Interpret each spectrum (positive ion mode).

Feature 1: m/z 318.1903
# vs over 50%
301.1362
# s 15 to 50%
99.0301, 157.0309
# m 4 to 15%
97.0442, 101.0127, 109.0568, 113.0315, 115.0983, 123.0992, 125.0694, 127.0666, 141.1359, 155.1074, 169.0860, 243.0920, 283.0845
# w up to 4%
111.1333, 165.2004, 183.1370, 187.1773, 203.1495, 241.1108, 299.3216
The ion is C15H28NO6+. A better scan would help confirm this. Some main peaks are unassigned, so the spectrum may be mixed. RT 248 s.

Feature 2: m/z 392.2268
# vs over 50%
97.0644 [C6H9O+], 99.0437 [C5H7O2+], 101.0596 [C5H9O2+], 113.0591 [C6H9O2+], 115.0749 [C6H11O2+], 123.0800 [C8H11O+]
# s 15 to 50%
95.0853 [C7H11+], 109.0637 [C7H9O+], 111.0803 [C7H11O+], 125.0588 [C7H9O2+], 127.0750 [C7H11O2+], 131.0700 [C6H11O3+], 141.0905 [C8H13O2+], 162.0317 [C9H6O3+•], 164.1071 [C10H14NO+], 169.0866, 336.0355, 374.2311
# m 4 to 15%
111.0429 [C6H7O2+], 115.0219, 135.8531, 151.0736, 157.0847 [C8H13O3+], 179.1067 [C11H15O2+], 219.2274, 264.0811, 346.2862, 374.3033, 374.9377
Tentative composition C18H34NO8+. (p = 0.64). RT 250 s.

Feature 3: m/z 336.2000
# vs over 50%
97.0644 [C6H9O+], 164.1066 [C10H14NO+ (C5H16O6 lost)], 318.2096
# s 15 to 50%
101.0594 [C5H9O2+], 115.0759 [C6H11O2+], 120.8589, 123.0807 [C8H11O+], 131.0712, 138.0907 [C8H12NO+ (C7H18O6 lost)], 162.1273 [C11H16N+ (C4H14O7 lost)], 190.1532, 204.1380 [C13H18NO+ (C2H12O6 lost)], 218.1531 [C14H20NO+ (CH10O6 lost)], 218.8900, 222.1479 [C13H20NO2+ (C2H10O5 lost)]
Tentative composition C15H30NO7+. This ion alone may not settle the call. (p = 0.78). RT 251 s.

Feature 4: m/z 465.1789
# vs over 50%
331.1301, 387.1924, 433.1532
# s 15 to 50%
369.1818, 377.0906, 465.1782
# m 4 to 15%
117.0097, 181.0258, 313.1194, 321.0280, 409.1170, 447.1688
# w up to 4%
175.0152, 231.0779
Precursor loses CH4O to 433.1532, C4H8 to 409.1170. Formula candidates: C20H35O8P2+ 0.60. The first would be C20H34O8P2 as [M+H]+. If C20H35O8P2+: main product ions: 447.1688 C20H33O7P2+, 433.1532 C19H31O7P2+, 409.1170 C16H27O8P2+, 377.0906 C15H23O7P2+, 369.1818 C19H30O5P+, 321.0280 C11H15O7P2+, 313.1194 C15H22O5P+, 181.0258 C5H10O5P+. RT 254 s.

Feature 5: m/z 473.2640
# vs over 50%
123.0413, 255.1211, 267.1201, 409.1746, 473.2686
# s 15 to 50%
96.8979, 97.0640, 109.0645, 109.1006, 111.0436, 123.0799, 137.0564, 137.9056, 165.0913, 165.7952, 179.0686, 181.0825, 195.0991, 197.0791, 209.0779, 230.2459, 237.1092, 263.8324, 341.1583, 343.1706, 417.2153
Low-mass fragments fit 165.0913 C10H13O2+, 109.1006 C8H13+, 109.0645 C7H9O+. RT 255 s.

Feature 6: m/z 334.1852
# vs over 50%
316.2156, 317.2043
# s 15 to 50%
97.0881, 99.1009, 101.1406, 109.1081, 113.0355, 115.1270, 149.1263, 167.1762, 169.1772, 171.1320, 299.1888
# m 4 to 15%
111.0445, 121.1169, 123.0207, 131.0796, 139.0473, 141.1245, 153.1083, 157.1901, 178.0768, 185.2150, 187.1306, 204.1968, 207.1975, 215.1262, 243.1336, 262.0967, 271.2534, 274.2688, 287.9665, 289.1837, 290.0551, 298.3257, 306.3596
The ion is C15H28NO7+. A better scan would help confirm this. Some main peaks are unassigned, so the spectrum may be mixed. RT 258 s.

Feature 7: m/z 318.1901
# vs over 50%
99.0436 [C5H7O2+]
# s 15 to 50%
97.0644 [C6H9O+], 101.0593 [C5H9O2+], 115.0750 [C6H11O2+], 157.0856 [C8H13O3+ (C7H15NO3 lost)]
# m 4 to 15%
95.0849 [C7H11+], 109.0643 [C7H9O+], 111.0804 [C7H11O+], 113.0594 [C6H9O2+], 123.0801 [C8H11O+ (C7H17NO5 lost)], 125.0597 [C7H9O2+ (C8H19NO4 lost)], 137.0958 [C9H13O+ (C6H15NO5 lost)], 141.0906 [C8H13O2+ (C7H15NO4 lost)], 145.0494 [C6H9O4+ (C9H19NO2 lost)], 169.0845
# w up to 4%
111.0436, 142.0983, 143.0701
Ion C15H28NO6+, likely [M+NH4]+ of C15H24O6; structure open. (p = 0.87). RT 258 s.
Chance of each structure for C15H24O6 [M+NH4]+: CC=COC1C(C2COC(C)(C)O2)OC2OC(C)(C)OC21: 11% | something else: 89%

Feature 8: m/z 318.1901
# vs over 50%
301.1635 [C15H25O6+ (NH3 lost)]
# s 15 to 50%
99.0510, 157.0342
# m 4 to 15%
95.1064, 97.0792, 101.0573, 109.0483 [C3H9O4+], 111.0869, 113.0413, 115.0726, 123.0944, 127.0878, 141.0639, 169.0502, 183.1715, 243.1044, 283.2190
# w up to 4%
125.1484, 143.0481, 155.1851, 165.0738, 171.1792, 203.0828, 299.3243
Ion C15H28NO6+, likely [M+NH4]+ of C15H24O6; structure open. A better scan would help confirm this. (p = 0.84). RT 259 s.
Chance of each structure for C15H24O6 [M+NH4]+: CC=COC1C(C2COC(C)(C)O2)OC2OC(C)(C)OC21: 10% | something else: 90%

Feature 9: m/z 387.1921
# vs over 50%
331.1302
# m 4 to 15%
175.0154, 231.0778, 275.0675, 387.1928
Precursor loses C4H8 to 331.1302. Formula candidates: C19H32O6P+ 0.55; C24H28NaO3+ 0.08. The first would be C19H31O6P as [M+H]+. If C19H32O6P+: fragments: 331.1302 C15H24O6P+, 275.0675 C11H16O6P+, 231.0778 C10H16O4P+, 175.0154 C6H8O4P+. RT 260 s.

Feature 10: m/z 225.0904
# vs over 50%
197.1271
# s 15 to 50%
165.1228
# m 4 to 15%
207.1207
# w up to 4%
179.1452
The ion is C15H13O2+. A better scan would help confirm this. Some main peaks are unassigned, so the spectrum may be mixed. RT 262 s.

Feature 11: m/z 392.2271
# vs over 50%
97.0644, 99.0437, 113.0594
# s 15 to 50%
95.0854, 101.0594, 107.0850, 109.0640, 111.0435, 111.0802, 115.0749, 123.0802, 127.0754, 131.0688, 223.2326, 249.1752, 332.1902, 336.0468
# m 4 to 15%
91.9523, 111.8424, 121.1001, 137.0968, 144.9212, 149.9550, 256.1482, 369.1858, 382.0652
Low-mass fragments fit 127.0754 C7H11O2+, 123.0802 C8H11O+, 115.0749 C6H11O2+, 113.0594 C6H9O2+, 111.0802 C7H11O+, 107.0850 C8H11+, 101.0594 C5H9O2+, 99.0437 C5H7O2+, 95.0854 C7H11+. Formula candidates: C18H34NO8+ 0.47. RT 263 s.

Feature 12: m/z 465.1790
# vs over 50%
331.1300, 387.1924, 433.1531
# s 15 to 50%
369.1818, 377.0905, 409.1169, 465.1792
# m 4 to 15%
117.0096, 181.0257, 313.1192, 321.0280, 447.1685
Precursor loses CH4O to 433.1531, C4H8 to 409.1169. Formula candidates: C20H35O8P2+ 0.60. The first would be C20H34O8P2 as [M+H]+. If C20H35O8P2+: fragments: 447.1685 C20H33O7P2+, 433.1531 C19H31O7P2+, 409.1169 C16H27O8P2+, 377.0905 C15H23O7P2+, 369.1818 C19H30O5P+, 321.0280 C11H15O7P2+, 313.1192 C15H22O5P+, 181.0257 C5H10O5P+. RT 264 s.

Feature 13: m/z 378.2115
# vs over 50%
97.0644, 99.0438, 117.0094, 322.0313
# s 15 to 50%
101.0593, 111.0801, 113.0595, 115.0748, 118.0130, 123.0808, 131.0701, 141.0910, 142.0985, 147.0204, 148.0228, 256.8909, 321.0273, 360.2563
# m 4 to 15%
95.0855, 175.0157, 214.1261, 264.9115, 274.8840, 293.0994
Low-mass fragments fit 141.0910 C8H13O2+, 131.0701 C6H11O3+, 123.0808 C8H11O+, 113.0595 C6H9O2+, 111.0801 C7H11O+, 101.0593 C5H9O2+, 99.0438 C5H7O2+, 97.0644 C6H9O+, 95.0855 C7H11+. RT 265 s.

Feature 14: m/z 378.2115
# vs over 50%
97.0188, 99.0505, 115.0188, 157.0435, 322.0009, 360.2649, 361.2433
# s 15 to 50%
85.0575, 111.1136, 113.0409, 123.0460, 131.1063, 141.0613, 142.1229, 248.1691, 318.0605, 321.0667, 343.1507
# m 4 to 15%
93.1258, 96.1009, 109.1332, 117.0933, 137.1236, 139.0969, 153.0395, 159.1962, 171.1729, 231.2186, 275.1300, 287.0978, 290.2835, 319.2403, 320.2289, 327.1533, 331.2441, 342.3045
Low-mass fragments fit 142.1229 C8H16NO+, 139.0969 C6H11N4+, 131.1063 C7H15O2+. RT 266 s.

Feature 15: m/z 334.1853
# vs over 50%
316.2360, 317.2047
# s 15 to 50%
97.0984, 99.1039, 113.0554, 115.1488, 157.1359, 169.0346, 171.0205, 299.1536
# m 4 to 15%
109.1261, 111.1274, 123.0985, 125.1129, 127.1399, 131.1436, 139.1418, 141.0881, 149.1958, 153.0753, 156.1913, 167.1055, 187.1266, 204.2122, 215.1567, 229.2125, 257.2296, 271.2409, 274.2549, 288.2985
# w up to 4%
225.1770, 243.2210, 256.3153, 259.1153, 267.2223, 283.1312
The ion is C15H28NO7+. A better scan would help confirm this. Some main peaks are unassigned, so the spectrum may be mixed. RT 269 s.

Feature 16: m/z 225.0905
# vs over 50%
197.0956 [C14H13O+ (CO lost)], 225.0905 [C15H13O2+ precursor]
# s 15 to 50%
165.0695 [C13H9+ (C2H4O2 lost)]
# m 4 to 15%
105.0331 [C7H5O+ (C8H8O lost)]
[M+H-H2O]+ of C15H14O3; best candidate, uncertain: methyl 2-hydroxy-2,2-diphenylacetate, COC(=O)C(O)(c1ccccc1)c1ccccc1. (p = 0.69). RT 270 s.
Chance of each structure for C15H14O3 [M+H-H2O]+: methyl 2-hydroxy-2,2-diphenylacetate, COC(=O)C(O)(c1ccccc1)c1ccccc1: 69% | something else: 31%

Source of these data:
Organism: Homo sapiens
Instrument: LTQ Velos ETD
Study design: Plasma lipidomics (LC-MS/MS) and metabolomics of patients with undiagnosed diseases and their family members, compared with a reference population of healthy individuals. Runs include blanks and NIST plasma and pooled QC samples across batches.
Sample: material: blood plasma; method: LC-MS/MS lipidomics, positive mode
Data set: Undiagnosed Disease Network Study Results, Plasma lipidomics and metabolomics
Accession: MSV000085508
